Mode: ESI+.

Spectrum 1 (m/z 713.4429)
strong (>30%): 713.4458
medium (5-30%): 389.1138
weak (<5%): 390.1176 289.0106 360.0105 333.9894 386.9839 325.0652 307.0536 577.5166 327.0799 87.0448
Tentative composition C36H66NaO12+. This ion alone may not settle the call. Elutes at 23.3 min.

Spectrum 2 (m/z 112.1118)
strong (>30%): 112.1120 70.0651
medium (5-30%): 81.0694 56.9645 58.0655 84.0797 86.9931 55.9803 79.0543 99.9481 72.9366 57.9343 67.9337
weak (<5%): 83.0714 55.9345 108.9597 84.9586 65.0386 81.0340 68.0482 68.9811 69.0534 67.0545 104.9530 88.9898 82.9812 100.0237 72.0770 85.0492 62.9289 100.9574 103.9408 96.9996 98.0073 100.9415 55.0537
Likely formula C7H13N ([M+H]+, ion C7H14N+). Elutes at 23.8 min.

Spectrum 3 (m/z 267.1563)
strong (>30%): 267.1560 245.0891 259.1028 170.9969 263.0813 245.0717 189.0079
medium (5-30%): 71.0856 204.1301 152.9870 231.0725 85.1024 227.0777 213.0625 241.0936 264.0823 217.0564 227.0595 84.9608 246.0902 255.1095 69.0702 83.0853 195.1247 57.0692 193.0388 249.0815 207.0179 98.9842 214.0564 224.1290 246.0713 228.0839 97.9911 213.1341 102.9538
Low-mass fragments fit 83.0853 C6H11+, 71.0856 C5H11+, 69.0702 C5H9+. Elutes at 24.1 min.

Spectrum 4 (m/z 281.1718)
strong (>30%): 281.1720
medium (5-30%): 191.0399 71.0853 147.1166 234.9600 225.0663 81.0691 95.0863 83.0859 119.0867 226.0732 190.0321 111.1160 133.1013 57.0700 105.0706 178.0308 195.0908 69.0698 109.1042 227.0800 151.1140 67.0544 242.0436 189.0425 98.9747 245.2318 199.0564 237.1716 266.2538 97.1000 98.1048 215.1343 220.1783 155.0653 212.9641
Tentative composition C14H26NaO4+. This spectrum alone may not be enough to confirm it. Elutes at 24.7 min.

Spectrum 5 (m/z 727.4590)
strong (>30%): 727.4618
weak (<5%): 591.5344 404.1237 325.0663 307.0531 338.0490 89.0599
Tentative composition C37H68NaO12+. This ion alone may not settle the call. Elutes at 25.2 min.

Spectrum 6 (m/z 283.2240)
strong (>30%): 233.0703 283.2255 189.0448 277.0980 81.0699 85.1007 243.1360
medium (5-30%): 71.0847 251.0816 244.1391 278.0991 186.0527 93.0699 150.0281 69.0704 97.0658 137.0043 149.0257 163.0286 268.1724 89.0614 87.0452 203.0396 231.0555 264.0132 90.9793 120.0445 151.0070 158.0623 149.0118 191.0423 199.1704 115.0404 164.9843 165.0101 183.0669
Low-mass fragments fit 85.1007 C6H13+, 81.0699 C6H9+, 69.0704 C5H9+. Elutes at 25.6 min.

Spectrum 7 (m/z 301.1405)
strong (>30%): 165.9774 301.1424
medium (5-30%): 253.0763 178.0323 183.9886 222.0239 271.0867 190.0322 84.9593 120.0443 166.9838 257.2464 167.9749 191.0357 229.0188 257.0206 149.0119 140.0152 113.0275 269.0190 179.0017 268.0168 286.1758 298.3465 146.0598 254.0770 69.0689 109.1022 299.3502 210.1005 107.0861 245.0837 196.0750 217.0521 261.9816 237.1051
Tentative composition C16H22NaO4+. A better scan would help confirm this. Elutes at 25.6 min.

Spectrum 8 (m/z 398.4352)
strong (>30%): 282.3163 [C19H40N+] 398.4364 [C26H56NO+ precursor] 254.2847 [C17H36N+]
medium (5-30%): 283.3198 380.4261 [C26H54N+ loss of H2O] 255.2878 286.3109 [C18H40NO+] 268.3002 [C18H38N+] 156.1750 [C10H22N+] 184.2064 [C12H26N+]
[M]+ of C26H56NO; a weak lead is decyl-hydroxy-dioctylazanium, CCCCCCCCCC[N+](O)(CCCCCCCC)CCCCCCCC or something close to it. Confidence 0.63. Elutes at 26.3 min.
Structure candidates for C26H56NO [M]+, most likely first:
- decyl-hydroxy-dioctylazanium, CCCCCCCCCC[N+](O)(CCCCCCCC)CCCCCCCC (0.63)
- not listed (0.37)

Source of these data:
Species: Pseudomonas protegens
MS platform: maXis
Preparation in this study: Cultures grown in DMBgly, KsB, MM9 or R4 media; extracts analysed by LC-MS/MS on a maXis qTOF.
Strain: Pf5
Medium: DMBgly
Study: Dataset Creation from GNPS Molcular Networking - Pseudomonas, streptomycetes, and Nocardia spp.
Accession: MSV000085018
